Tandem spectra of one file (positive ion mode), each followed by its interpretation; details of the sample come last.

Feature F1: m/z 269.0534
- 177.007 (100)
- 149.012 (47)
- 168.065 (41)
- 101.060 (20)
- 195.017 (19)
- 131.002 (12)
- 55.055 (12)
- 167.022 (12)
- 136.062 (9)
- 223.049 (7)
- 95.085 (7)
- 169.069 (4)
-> Reads as metal adduct ion. A better scan would help confirm this. Confidence 0.75. RT = 2.4 min

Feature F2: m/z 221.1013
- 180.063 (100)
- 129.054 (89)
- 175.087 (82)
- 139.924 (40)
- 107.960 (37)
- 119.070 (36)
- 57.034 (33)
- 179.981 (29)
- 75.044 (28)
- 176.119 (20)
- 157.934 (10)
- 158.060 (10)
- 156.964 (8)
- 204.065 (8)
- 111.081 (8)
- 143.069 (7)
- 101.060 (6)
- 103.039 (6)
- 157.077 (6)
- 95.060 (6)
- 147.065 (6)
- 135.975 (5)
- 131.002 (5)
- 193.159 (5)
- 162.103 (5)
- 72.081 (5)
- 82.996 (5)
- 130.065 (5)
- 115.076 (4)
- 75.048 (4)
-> Likely formula C9H16O6 ([M+H]+, ion C9H17O6+). Confidence 0.81. RT = 2.4 min

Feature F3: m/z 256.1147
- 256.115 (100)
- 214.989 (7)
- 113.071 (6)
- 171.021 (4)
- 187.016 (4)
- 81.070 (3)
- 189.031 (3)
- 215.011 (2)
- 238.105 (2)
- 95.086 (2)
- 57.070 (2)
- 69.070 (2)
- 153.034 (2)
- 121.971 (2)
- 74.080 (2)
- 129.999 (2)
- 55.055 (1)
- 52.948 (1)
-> Ion formula C10H19NNaO5+; adduct and structure open. Another ion of the same compound would help confirm this. RT = 2.4 min

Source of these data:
Source: Ceratotherium simum
MS platform: Q Exactive
Study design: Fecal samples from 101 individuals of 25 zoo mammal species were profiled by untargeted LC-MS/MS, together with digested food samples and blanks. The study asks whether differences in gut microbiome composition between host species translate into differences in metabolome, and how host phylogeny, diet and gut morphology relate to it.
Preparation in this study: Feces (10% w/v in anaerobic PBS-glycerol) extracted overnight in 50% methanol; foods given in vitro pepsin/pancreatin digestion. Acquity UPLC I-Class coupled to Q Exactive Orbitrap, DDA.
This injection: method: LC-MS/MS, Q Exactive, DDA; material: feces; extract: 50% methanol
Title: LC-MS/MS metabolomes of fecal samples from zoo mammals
